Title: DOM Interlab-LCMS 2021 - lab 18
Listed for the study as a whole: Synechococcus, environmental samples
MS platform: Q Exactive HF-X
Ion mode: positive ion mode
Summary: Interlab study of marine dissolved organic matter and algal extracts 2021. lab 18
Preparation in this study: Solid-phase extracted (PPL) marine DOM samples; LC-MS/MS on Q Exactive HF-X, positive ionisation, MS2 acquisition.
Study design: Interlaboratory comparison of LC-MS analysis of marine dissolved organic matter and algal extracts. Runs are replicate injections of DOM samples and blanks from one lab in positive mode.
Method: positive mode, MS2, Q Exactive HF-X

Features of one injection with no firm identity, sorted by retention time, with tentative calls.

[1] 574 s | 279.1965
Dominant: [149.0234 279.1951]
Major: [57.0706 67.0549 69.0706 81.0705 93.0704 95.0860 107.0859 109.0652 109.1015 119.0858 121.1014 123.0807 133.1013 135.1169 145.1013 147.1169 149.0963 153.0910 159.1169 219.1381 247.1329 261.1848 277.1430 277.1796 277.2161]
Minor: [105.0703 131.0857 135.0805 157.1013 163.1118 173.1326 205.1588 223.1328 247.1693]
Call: The ion is C17H27O3+.
Peak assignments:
57.0706 C4H9+
67.0549 C5H7+
69.0706 C5H9+
81.0705 C6H9+
93.0704 C7H9+
95.0860 C7H11+
105.0703 C8H9+
107.0859 C8H11+
109.0652 C7H9O+
109.1015 C8H13+
119.0858 C9H11+
121.1014 C9H13+
123.0807 C8H11O+
131.0857 C10H11+
133.1013 C10H13+
135.0805 C9H11O+
135.1169 C10H15+
145.1013 C11H13+
147.1169 C11H15+
149.0963 C10H13O+
153.0910 C9H13O2+
159.1169 C12H15+
163.1118 C11H15O+
173.1326 C13H17+
205.1588 C14H21O+
219.1381 C14H19O2+
223.1328 C13H19O3+
247.1693 C16H23O2+
261.1848 C17H25O2+
279.1951 C17H27O3+ precursor

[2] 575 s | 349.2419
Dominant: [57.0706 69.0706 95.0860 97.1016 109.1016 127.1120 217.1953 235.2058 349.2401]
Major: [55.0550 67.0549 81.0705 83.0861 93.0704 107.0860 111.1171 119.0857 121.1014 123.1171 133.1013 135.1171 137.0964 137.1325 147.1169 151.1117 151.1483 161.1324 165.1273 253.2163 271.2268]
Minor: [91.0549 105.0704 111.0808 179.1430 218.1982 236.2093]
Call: Formula candidates: C18H37O4S+, score 0.87. Top candidate: [M+H]+ of C18H36O4S. Assuming C18H37O4S+: peaks explained: 271.2268 C16H31O3+, 253.2163 C16H29O2+, 235.2058 C16H27O+, 217.1953 C16H25+, 179.1430 C12H19O+, 165.1273 C11H17O+, 161.1324 C12H17+, 151.1483 C11H19+, 151.1117 C10H15O+, 147.1169 C11H15+, 137.1325 C10H17+, 137.0964 C9H13O+, 135.1171 C10H15+, 133.1013 C10H13+, 127.1120 C8H15O+, 123.1171 C9H15+, 121.1014 C9H13+, 119.0857 C9H11+, 111.1171 C8H15+, 111.0808 C7H11O+, 109.1016 C8H13+, 107.0860 C8H11+, 105.0704 C8H9+, 97.1016 C7H13+, 95.0860 C7H11+, 93.0704 C7H9+, 91.0549 C7H7+, 83.0861 C6H11+, 81.0705 C6H9+, 69.0706 C5H9+, 67.0549 C5H7+, 57.0706 C4H9+, 55.0550 C4H7+. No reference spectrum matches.

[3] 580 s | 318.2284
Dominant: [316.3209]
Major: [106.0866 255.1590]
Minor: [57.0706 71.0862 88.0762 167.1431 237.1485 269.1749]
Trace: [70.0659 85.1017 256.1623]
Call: Tentative composition C16H32NO5+. Much of the strong signal is not assigned to this ion.

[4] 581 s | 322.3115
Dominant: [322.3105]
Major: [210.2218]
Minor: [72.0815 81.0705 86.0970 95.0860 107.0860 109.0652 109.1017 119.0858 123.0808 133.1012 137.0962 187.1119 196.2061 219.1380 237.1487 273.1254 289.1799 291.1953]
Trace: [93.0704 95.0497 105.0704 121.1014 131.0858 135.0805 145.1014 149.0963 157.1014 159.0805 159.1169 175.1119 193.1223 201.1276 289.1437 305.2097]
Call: Tentative composition C21H40NO+. This scan alone may not settle the call.
Peak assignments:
72.0815 C4H10N+
81.0705 C6H9+
86.0970 C5H12N+
93.0704 C7H9+
95.0497 C6H7O+
95.0860 C7H11+
105.0704 C8H9+
107.0860 C8H11+
109.0652 C7H9O+
109.1017 C8H13+
119.0858 C9H11+
121.1014 C9H13+
123.0808 C8H11O+
131.0858 C10H11+
133.1012 C10H13+
135.0805 C9H11O+
137.0962 C9H13O+
145.1014 C11H13+
149.0963 C10H13O+
159.1169 C12H15+
196.2061 C13H26N+
210.2218 C14H28N+
322.3105 C21H40NO+ precursor

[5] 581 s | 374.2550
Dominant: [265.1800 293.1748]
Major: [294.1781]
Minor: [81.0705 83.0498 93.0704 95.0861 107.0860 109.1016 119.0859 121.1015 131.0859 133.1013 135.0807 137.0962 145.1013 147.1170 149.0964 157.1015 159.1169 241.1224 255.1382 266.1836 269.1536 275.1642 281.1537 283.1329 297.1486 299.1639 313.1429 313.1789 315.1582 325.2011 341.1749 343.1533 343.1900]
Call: Tentative composition C19H36NO6+.
Peak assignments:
81.0705 C6H9+
83.0498 C5H7O+
93.0704 C7H9+
95.0861 C7H11+
107.0860 C8H11+
109.1016 C8H13+
119.0859 C9H11+
121.1015 C9H13+
131.0859 C10H11+
133.1013 C10H13+
135.0807 C9H11O+
137.0962 C9H13O+
145.1013 C11H13+
147.1170 C11H15+
149.0964 C10H13O+
157.1015 C12H13+
159.1169 C12H15+
265.1800 C16H25O3+
275.1642 C17H23O3+
293.1748 C17H25O4+
325.2011 C18H29O5+

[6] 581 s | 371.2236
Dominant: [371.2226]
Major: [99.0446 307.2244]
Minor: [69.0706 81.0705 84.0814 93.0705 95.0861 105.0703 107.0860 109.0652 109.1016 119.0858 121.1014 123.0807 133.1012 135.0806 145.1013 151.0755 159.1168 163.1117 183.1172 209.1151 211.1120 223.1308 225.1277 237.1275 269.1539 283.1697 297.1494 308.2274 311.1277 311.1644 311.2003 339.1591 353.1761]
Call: Small ions: 159.1168 C12H15+, 145.1013 C11H13+, 133.1012 C10H13+, 121.1014 C9H13+, 119.0858 C9H11+, 109.1016 C8H13+, 109.0652 C7H9O+, 107.0860 C8H11+, 105.0703 C8H9+, 99.0446 C5H7O2+, 95.0861 C7H11+, 93.0705 C7H9+, 84.0814 C5H10N+, 81.0705 C6H9+, 69.0706 C5H9+. No confident formula. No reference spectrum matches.

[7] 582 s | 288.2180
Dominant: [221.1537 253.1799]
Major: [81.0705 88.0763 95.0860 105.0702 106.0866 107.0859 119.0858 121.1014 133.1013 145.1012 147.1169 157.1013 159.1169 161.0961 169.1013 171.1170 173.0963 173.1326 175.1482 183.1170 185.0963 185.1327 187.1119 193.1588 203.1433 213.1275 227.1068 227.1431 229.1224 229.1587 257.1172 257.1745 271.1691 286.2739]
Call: Tentative composition C15H30NO4+.
Peak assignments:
81.0705 C6H9+
95.0860 C7H11+
105.0702 C8H9+
107.0859 C8H11+
119.0858 C9H11+
121.1014 C9H13+
133.1013 C10H13+
145.1012 C11H13+
147.1169 C11H15+
157.1013 C12H13+
159.1169 C12H15+
171.1170 C13H15+
173.1326 C13H17+
175.1482 C13H19+
185.1327 C14H17+
193.1588 C13H21O+
203.1433 C14H19O+
221.1537 C14H21O2+
253.1799 C15H25O3+
257.1745 C14H25O4+

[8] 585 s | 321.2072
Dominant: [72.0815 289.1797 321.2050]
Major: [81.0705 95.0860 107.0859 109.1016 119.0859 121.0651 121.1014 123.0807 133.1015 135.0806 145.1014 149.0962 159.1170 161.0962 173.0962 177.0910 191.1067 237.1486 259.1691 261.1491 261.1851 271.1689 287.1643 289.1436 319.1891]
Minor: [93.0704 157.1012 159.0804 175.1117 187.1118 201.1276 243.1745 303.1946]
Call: C19H29O4+; most likely C19H28O4 as [M+H]+. No structure assigned.
Peak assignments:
81.0705 C6H9+
93.0704 C7H9+
95.0860 C7H11+
107.0859 C8H11+
109.1016 C8H13+
119.0859 C9H11+
121.0651 C8H9O+
121.1014 C9H13+
123.0807 C8H11O+
133.1015 C10H13+
135.0806 C9H11O+
145.1014 C11H13+
149.0962 C10H13O+
157.1012 C12H13+
159.0804 C11H11O+
159.1170 C12H15+
161.0962 C11H13O+
173.0962 C12H13O+
175.1117 C12H15O+
177.0910 C11H13O2+
187.1118 C13H15O+
191.1067 C12H15O2+
201.1276 C14H17O+
237.1486 C14H21O3+
243.1745 C17H23O+
259.1691 C17H23O2+
261.1491 C16H21O3+
261.1851 C17H25O2+
271.1689 C18H23O2+
287.1643 C18H23O3+
289.1797 C18H25O3+
303.1946 C19H27O3+
321.2050 C19H29O4+ precursor
Possible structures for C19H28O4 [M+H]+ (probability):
3-HYDROXY-4-(SUCCIN-2-YL)-CARYOLANE delta-LACTONE, CC12CCC3C(CC3(C)C)C3(C1)OC(=O)CC(C(=O)O)C3CC2 20%
not listed 80%

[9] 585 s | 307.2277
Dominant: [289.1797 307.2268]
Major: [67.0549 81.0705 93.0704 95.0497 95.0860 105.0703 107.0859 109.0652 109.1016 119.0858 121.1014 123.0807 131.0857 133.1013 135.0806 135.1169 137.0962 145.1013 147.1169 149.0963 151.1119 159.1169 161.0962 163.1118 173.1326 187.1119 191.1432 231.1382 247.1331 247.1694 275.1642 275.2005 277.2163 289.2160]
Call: The ion is C19H31O3+.
Peak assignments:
67.0549 C5H7+
81.0705 C6H9+
93.0704 C7H9+
95.0497 C6H7O+
95.0860 C7H11+
105.0703 C8H9+
107.0859 C8H11+
109.0652 C7H9O+
109.1016 C8H13+
119.0858 C9H11+
121.1014 C9H13+
123.0807 C8H11O+
131.0857 C10H11+
133.1013 C10H13+
135.0806 C9H11O+
135.1169 C10H15+
137.0962 C9H13O+
145.1013 C11H13+
147.1169 C11H15+
149.0963 C10H13O+
151.1119 C10H15O+
159.1169 C12H15+
161.0962 C11H13O+
163.1118 C11H15O+
173.1326 C13H17+
191.1432 C13H19O+
247.1694 C16H23O2+
275.2005 C18H27O2+
277.2163 C18H29O2+
289.2160 C19H29O2+
307.2268 C19H31O3+ precursor

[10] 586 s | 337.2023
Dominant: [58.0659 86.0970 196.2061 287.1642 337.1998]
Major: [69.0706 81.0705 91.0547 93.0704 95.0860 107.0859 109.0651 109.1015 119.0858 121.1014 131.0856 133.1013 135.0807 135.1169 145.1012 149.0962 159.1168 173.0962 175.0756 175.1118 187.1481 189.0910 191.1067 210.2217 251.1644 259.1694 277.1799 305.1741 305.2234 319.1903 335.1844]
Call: Precursor loses H2O to 319.1903, C2H4O2 to 277.1799. Small ions: 159.1168 C12H15+, 145.1012 C11H13+, 135.1169 C10H15+, 133.1013 C10H13+, 131.0856 C10H11+, 121.1014 C9H13+, 119.0858 C9H11+, 109.1015 C8H13+, 107.0859 C8H11+, 95.0860 C7H11+, 93.0704 C7H9+, 91.0547 C7H7+, 86.0970 C5H12N+, 81.0705 C6H9+, 69.0706 C5H9+, 58.0659 C3H8N+. No confident formula. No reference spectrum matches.

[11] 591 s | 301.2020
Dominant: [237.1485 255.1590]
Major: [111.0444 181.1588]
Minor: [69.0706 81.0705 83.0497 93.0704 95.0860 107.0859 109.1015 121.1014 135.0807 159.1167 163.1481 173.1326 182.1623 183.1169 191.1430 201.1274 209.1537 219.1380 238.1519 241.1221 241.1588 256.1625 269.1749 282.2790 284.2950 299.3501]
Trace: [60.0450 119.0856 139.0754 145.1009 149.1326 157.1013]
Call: C16H29O5+; most likely C16H28O5 as [M+H]+. No structure assigned.
Peak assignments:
69.0706 C5H9+
81.0705 C6H9+
83.0497 C5H7O+
93.0704 C7H9+
95.0860 C7H11+
107.0859 C8H11+
109.1015 C8H13+
111.0444 C6H7O2+
121.1014 C9H13+
135.0807 C9H11O+
159.1167 C12H15+
163.1481 C12H19+
173.1326 C13H17+
181.1588 C12H21O+
183.1169 C14H15+
191.1430 C13H19O+
201.1274 C14H17O+
209.1537 C13H21O2+
219.1380 C14H19O2+
237.1485 C14H21O3+
255.1590 C14H23O4+
269.1749 C15H25O4+

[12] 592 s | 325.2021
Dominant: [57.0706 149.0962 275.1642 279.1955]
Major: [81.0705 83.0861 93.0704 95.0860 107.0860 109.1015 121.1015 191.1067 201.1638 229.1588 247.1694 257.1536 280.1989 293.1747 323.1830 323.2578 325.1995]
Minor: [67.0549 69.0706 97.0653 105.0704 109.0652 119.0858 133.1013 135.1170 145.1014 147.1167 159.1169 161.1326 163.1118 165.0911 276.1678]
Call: C18H29O5+; most likely C18H28O5 as [M+H]+. No structure assigned.
Peak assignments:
57.0706 C4H9+
67.0549 C5H7+
69.0706 C5H9+
81.0705 C6H9+
83.0861 C6H11+
93.0704 C7H9+
95.0860 C7H11+
97.0653 C6H9O+
105.0704 C8H9+
107.0860 C8H11+
109.0652 C7H9O+
109.1015 C8H13+
119.0858 C9H11+
121.1015 C9H13+
133.1013 C10H13+
135.1170 C10H15+
145.1014 C11H13+
147.1167 C11H15+
149.0962 C10H13O+
159.1169 C12H15+
161.1326 C12H17+
163.1118 C11H15O+
165.0911 C10H13O2+
191.1067 C12H15O2+
201.1638 C15H21+
229.1588 C16H21O+
247.1694 C16H23O2+
257.1536 C17H21O2+
275.1642 C17H23O3+
279.1955 C17H27O3+
293.1747 C17H25O4+
325.1995 C18H29O5+ precursor

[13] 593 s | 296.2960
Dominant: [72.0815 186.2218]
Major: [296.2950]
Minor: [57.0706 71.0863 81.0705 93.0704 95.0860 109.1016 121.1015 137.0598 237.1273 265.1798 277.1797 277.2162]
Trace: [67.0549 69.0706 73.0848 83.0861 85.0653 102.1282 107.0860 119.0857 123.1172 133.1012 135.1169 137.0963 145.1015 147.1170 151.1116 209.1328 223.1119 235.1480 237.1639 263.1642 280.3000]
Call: Tentative composition C19H38NO+.
Peak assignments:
57.0706 C4H9+
71.0863 C5H11+
72.0815 C4H10N+
81.0705 C6H9+
93.0704 C7H9+
95.0860 C7H11+
109.1016 C8H13+
121.1015 C9H13+
186.2218 C12H28N+
296.2950 C19H38NO+ precursor

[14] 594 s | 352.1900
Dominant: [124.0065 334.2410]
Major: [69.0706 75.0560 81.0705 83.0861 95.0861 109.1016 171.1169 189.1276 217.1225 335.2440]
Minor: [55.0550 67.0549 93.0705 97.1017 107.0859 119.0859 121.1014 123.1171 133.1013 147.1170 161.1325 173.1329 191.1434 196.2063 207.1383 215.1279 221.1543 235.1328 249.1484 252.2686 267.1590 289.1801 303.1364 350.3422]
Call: Tentative composition C20H27NNaO3+.

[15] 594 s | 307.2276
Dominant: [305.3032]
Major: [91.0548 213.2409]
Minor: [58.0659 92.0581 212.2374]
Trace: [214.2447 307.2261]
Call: Tentative composition C19H31O3+. Much of the strong signal is not assigned to this ion.

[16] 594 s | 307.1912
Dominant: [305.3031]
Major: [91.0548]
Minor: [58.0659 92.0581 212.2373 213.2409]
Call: The ion is C18H27O4+. This scan alone may not settle the call. Much of the strong signal is not assigned to this ion.
